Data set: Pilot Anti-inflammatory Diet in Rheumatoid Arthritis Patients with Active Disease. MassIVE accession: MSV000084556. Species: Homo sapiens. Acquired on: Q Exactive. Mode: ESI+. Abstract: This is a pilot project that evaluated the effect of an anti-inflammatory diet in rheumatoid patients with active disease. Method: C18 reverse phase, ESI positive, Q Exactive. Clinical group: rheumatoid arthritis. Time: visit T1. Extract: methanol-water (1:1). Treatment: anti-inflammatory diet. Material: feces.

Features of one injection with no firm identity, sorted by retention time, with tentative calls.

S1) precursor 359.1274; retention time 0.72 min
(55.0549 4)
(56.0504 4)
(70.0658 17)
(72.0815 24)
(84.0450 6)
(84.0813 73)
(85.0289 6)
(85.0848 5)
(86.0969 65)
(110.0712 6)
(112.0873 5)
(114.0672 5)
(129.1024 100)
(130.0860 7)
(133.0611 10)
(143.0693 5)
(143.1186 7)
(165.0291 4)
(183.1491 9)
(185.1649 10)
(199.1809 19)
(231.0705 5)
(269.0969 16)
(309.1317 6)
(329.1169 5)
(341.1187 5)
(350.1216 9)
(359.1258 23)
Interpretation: Tentative formulas, best first: C15H23N2O6S+ (87% of fragment height). Top candidate: [M+H]+ of C15H22N2O6S. Assuming C15H23N2O6S+: main product ions: 341.1187 C15H21N2O5S+, 329.1169 C14H21N2O5S+, 269.0969 C12H17N2O3S+, 183.1491 C10H19N2O+, 165.0291 C7H5N2O3+, 143.1186 C7H15N2O+, 133.0611 C4H9N2O3+, 130.0860 C6H12NO2+, 129.1024 C6H13N2O+, 86.0969 C5H12N+, 85.0289 C4H5O2+, 84.0813 C5H10N+, 84.0450 C4H6NO+, 72.0815 C4H10N+, 70.0658 C4H8N+, 56.0504 C3H6N+, 55.0549 C4H7+.

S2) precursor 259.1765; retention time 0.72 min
(57.0706 3) C4H9+
(60.0564 5)
(70.0657 27) C4H8N+
(72.0813 10) C4H10N+
(84.0450 3) C4H6NO+
(84.0813 47) C5H10N+
(86.0969 15) C5H12N+
(102.0913 4) C5H12NO+
(110.0719 8) C5H8N3+
(112.0872 7) C5H10N3+
(113.0709 4) C5H9N2O+
(114.1028 8) C5H12N3+
(115.0868 12) C5H11N2O+
(116.0709 21) C5H10NO2+
(130.0862 16) C6H12NO2+
(130.0961 3)
(138.0374 8)
(140.8415 3)
(156.1006 3)
(158.0924 38) C6H12N3O2+
(159.0770 4) C6H11N2O3+
(175.1190 34) C6H15N4O2+ loss of C5H8O
(175.1440 11) C8H19N2O2+ loss of C3H4N2O
(196.8582 3)
(199.1440 7) C10H19N2O2+ loss of CH4N2O
(200.1280 23) C10H18NO3+ loss of CH5N3
(242.1493 27)
(259.1763 100) C11H23N4O3+ (precursor)
Interpretation: Tentatively Arg-C5:0, CCCCC(=O)NC(CCCNC(=N)N)C(=O)O or a related isomer (C11H22N4O3, [M+H]+). This structure is predicted, not taken from a compound database. Class: Carboxylic acids and derivatives. Estimated probability 0.53.
Chance of each structure for C11H22N4O3 [M+H]+: Arg-C5:0, CCCCC(=O)NC(CCCNC(=N)N)C(=O)O (in silico) (0.53); CC(C)CC(=O)NC(CCCNC(=N)N)C(=O)O (in silico) (0.04); other (0.43)

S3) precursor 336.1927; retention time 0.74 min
(70.0661 20) C4H8N+
(72.0816 12) C4H10N+
(84.0813 65) C5H10N+
(85.0656 8) C5H9O+
(86.0973 18) C5H12N+
(102.0921 7) C5H12NO+
(114.0924 7) C6H12NO+
(116.0714 10) C5H10NO2+
(120.0814 11) C8H10N+
(123.0560 12) C6H7N2O+
(129.1025 8) C6H13N2O+
(130.0866 60) C6H12NO2+
(136.0760 8) C8H10NO+
(159.1130 28) C7H15N2O2+
(336.1918 100) C17H26N3O4+ (precursor)
Interpretation: Ion C17H26N3O4+, likely [M+H]+ of C17H25N3O4; structure open. Estimated probability 0.72.

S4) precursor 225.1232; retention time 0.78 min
(60.0563 3)
(70.0656 3)
(82.0658 4)
(84.0813 15) C5H10N+
(86.0967 6) C5H12N+
(120.0808 4) C8H10N+
(130.0865 6) C6H12NO2+ loss of C5H5NO
(152.0697 3)
(161.1070 28) C10H13N2+ loss of CH2O2 + H2O
(166.0862 32) C9H12NO2+ loss of C2H5NO
(179.0696 4) C10H11O3+ loss of CH6N2
(179.1030 3)
(179.1169 4)
(183.0656 5)
(189.0055 3)
(207.1127 100) C11H15N2O2+ loss of H2O
(225.1213 25) C11H17N2O3+ (precursor)
Interpretation: Ion C11H17N2O3+, likely [M+H]+ of C11H16N2O3; structure open. This scan alone may not settle the call. Estimated probability 0.84.

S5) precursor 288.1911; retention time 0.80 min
(52.0287 6)
(70.0659 19) C4H8N+
(72.0816 77) C4H10N+
(74.0609 7) C3H8NO+
(84.0814 21) C5H10N+
(86.0972 22) C5H12N+
(118.0867 13) C5H12NO2+
(129.1026 12) C6H13N2O+
(143.1180 100) C7H15N2O+
(171.1129 37) C8H15N2O2+
(175.1192 16)
(199.2471 8)
(274.0422 7)
Interpretation: Tentatively Val-Ala-Val, CC(NC(=O)C(N)C(C)C)C(=O)NC(C(=O)O)C(C)C or a related isomer (C13H25N3O4, [M+H]+). Estimated probability 0.51.
Chance of each structure for C13H25N3O4 [M+H]+: Val-Ala-Val, CC(NC(=O)C(N)C(C)C)C(=O)NC(C(=O)O)C(C)C (0.51); other (0.49)

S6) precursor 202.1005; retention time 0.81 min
(70.0658 10) C4H8N+
(84.0814 32) C5H10N+
(112.0762 24) C6H10NO+ loss of C2H6N2S
(118.0686 4) C5H12NS+ loss of C3H4N2O
(126.0663 7) C5H8N3O+ loss of C3H8S
(129.0369 54) C6H9OS+ loss of C2H7N3
(132.0843 25) C6H14NS+ loss of C2H2N2O
(154.0972 51) C7H12N3O+ loss of CH4S
(156.1023 5)
(156.1388 4)
(174.1065 6) C7H16N3S+ loss of CO
(184.0970 5)
(202.1013 100) C8H16N3OS+ (precursor)
Interpretation: Ion formula probably C8H16N3OS+. Estimated probability 0.54.

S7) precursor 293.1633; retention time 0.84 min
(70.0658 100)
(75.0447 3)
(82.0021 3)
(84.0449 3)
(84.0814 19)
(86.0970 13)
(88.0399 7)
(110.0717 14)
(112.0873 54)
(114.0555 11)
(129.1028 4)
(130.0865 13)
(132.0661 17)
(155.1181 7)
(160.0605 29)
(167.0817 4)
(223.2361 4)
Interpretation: Low-mass fragments fit 155.1181 C8H15N2O+, 132.0661 C5H10NO3+, 130.0865 C6H12NO2+, 114.0555 C5H8NO2+, 112.0873 C5H10N3+, 88.0399 C3H6NO2+, 86.0970 C5H12N+, 84.0814 C5H10N+, 70.0658 C4H8N+. Often a marker: 84.0814 (lysine or pipecolate immonium), 70.0658 (proline immonium); isomers are possible. Tentative formulas, best first: C11H25N4O3S+ (85% of fragment height).

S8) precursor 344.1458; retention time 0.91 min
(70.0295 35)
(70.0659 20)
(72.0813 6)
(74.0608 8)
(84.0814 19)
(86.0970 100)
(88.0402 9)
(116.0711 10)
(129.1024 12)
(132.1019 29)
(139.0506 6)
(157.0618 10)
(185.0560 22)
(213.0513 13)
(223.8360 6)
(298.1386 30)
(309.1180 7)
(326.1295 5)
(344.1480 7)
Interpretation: Low-mass fragments fit 139.0506 C6H7N2O2+, 132.1019 C6H14NO2+, 129.1024 C6H13N2O+, 116.0711 C5H10NO2+, 86.0970 C5H12N+, 84.0814 C5H10N+, 74.0608 C3H8NO+, 72.0813 C4H10N+, 70.0659 C4H8N+, 70.0295 C3H4NO+. Often a marker: 86.0970 (leucine or isoleucine immonium), 84.0814 (lysine or pipecolate immonium), 70.0659 (proline immonium); isomers are possible. Tentative formulas, best first: C14H22N3O7+ (73% of fragment height).
